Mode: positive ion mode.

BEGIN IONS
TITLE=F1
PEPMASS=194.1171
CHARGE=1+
58.066 16 C3H8N+
59.050 11 C3H7O+
76.039 29 C2H6NO2+
84.081 3 C5H10N+
89.060 6
91.054 44 C7H7+
92.057 4
105.070 4 C8H9+
107.049 3 C7H7O+
131.085 2 C10H11+
133.101 23 C10H13+
134.104 4
135.044 48 C8H7O2+
136.047 6
138.066 2
141.970 3
145.028 10
149.059 2 C9H9O2+
149.096 4 C10H13O+
153.054 3
170.973 3
175.113 2
177.055 21
194.117 100 precursor
END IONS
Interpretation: Likely formula C11H15NO2 ([M+H]+, ion C11H16NO2+). Retention 1.9 min.

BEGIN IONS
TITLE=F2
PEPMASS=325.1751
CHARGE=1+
55.055 2 C4H7+
83.049 1 C5H7O+
101.060 3 C5H9O2+
125.071 1 C6H9N2O+
126.055 1 C6H8NO2+
207.113 8 C11H15N2O2+
208.116 1
225.123 10 C11H17N2O3+
226.126 1
307.164 5 C16H23N2O4+
308.167 1
325.175 100 precursor
END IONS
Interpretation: Ion formula C16H25N2O5+; adduct and structure open. This scan alone may not settle the call. Retention 2.0 min.

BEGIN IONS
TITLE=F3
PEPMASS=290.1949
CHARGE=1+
55.055 12 C4H7+
56.050 8 C3H6N+
60.045 31 C2H6NO+
70.065 58 C4H8N+
72.081 46 C4H10N+
81.070 26 C6H9+
84.081 100 C5H10N+
86.096 61 C5H12N+
97.065 7 C6H9O+
97.076 11
98.060 60 C5H8NO+
99.044 10 C5H7O2+
105.070 10 C8H9+
107.085 10 C8H11+
110.071 11
114.102 13
116.070 41 C5H10NO2+
119.086 8 C9H11+
120.081 35 C8H10N+
121.064 8 C8H9O+
123.080 8 C8H11O+
130.086 8 C6H12NO2+
131.129 69
133.101 26 C10H13+
147.117 9 C11H15+
152.070 39 C8H10NO2+
157.108 27
189.102 10
198.091 8
230.174 37 C12H24NO3+
237.113 9
244.097 8
249.110 13
271.092 32
272.093 11
290.194 44 precursor
END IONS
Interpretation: Best ion formula, uncertain: C14H28NO5+. Retention 2.2 min.

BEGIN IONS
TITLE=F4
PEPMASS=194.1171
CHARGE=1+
55.055 6 C4H7+
58.066 8 C3H8N+
59.050 2 C3H7O+
67.055 1
79.054 2 C6H7+
81.070 2 C6H9+
83.049 4 C5H7O+
89.060 3
91.054 3 C7H7+
93.070 4 C7H9+
94.065 40 C6H8N+
95.068 2
101.060 11 C5H9O2+
105.070 4 C8H9+
107.049 1
107.085 4 C8H11+
108.081 7 C7H10N+
119.085 1
125.060 1
131.085 2 C10H11+
133.101 23 C10H13+
134.104 4
135.044 24 C8H7O2+
135.117 15 C10H15+
136.047 3
142.046 1
145.028 5
147.117 6
149.060 1
149.132 2
151.052 2
161.059 2
175.112 2
177.055 9
177.127 3
194.117 100 precursor
END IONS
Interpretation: Best ion formula, uncertain: C11H16NO2+. Retention 2.3 min.

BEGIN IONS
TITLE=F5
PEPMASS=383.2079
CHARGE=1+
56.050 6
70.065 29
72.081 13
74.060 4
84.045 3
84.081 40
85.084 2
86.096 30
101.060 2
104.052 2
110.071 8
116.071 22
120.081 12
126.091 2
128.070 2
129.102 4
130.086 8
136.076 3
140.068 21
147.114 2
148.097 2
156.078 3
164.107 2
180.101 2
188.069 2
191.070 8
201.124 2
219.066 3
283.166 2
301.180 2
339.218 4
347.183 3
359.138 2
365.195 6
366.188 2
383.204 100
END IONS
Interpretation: Low-mass fragments fit 148.097 C6H14NO3+, 126.091 C7H12NO+, 120.081 C8H10N+, 116.071 C5H10NO2+, 86.096 C5H12N+, 84.081 C5H10N+, 84.045 C4H6NO+, 74.060 C3H8NO+, 72.081 C4H10N+, 70.065 C4H8N+, 56.050 C3H6N+. Candidate ion formulas, none certain: C21H27N4O3+ 0.32. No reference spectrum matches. Retention 2.4 min.

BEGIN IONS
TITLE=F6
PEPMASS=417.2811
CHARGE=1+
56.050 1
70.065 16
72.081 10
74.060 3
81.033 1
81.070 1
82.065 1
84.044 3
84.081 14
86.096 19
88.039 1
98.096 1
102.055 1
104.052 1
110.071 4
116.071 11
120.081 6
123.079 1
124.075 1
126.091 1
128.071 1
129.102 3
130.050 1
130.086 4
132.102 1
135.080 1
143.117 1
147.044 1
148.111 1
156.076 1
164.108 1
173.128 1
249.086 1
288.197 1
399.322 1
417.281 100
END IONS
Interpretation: Low-mass fragments fit 132.102 C6H14NO2+, 120.081 C8H10N+, 116.071 C5H10NO2+, 110.071 C5H8N3+, 102.055 C4H8NO2+, 86.096 C5H12N+, 84.081 C5H10N+, 84.044 C4H6NO+, 74.060 C3H8NO+, 72.081 C4H10N+, 70.065 C4H8N+. Candidate ion formulas, none certain: C18H37N6O5+ 0.13. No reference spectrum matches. Retention 2.4 min.

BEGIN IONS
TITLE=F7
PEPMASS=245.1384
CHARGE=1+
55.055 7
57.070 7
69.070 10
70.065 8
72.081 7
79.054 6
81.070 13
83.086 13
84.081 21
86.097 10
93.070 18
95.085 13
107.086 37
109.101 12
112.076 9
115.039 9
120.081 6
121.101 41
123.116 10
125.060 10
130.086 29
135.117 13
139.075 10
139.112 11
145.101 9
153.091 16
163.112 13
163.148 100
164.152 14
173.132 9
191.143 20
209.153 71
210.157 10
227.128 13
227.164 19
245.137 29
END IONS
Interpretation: Neutral losses: H2O to 227.128, C6H10O5 to 83.086. Low-mass fragments fit 135.117 C10H15+, 123.116 C9H15+, 121.101 C9H13+, 120.081 C8H10N+, 115.039 C5H7O3+, 109.101 C8H13+, 107.086 C8H11+, 95.085 C7H11+, 93.070 C7H9+, 86.097 C5H12N+, 84.081 C5H10N+, 83.086 C6H11+, 81.070 C6H9+, 79.054 C6H7+, 72.081 C4H10N+, 70.065 C4H8N+, 69.070 C5H9+, 57.070 C4H9+, 55.055 C4H7+. No confident formula. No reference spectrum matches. Retention 2.4 min.

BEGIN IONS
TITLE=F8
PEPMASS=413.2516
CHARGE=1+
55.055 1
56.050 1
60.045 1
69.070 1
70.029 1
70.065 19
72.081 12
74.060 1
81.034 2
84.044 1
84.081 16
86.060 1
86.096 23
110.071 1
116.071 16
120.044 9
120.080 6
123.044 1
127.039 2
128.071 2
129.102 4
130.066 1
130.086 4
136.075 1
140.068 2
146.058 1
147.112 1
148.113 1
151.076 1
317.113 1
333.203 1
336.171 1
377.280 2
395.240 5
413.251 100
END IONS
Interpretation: Low-mass fragments fit 148.113 C10H14N+, 120.080 C8H10N+, 116.071 C5H10NO2+, 110.071 C5H8N3+, 86.096 C5H12N+, 84.081 C5H10N+, 84.044 C4H6NO+, 81.034 C5H5O+, 74.060 C3H8NO+, 72.081 C4H10N+, 70.065 C4H8N+, 60.045 C2H6NO+, 56.050 C3H6N+. No confident formula. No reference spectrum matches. Retention 2.5 min.

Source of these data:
Organism or sample type: Mus musculus
Acquired on: Q Exactive
Study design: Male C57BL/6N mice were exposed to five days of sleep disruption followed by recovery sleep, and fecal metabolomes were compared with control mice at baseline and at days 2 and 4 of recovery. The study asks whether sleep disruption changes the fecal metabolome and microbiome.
Preparation in this study: Fecal extracts; Kinetex C18 UHPLC, 9 min gradient water/acetonitrile with 0.1% formic acid; Q Exactive positive mode data-dependent MS/MS, MS1 150-1500 m/z.
Strain: C57BL/6N
Material: feces
Method: C18 UHPLC, Q Exactive, positive mode
Project: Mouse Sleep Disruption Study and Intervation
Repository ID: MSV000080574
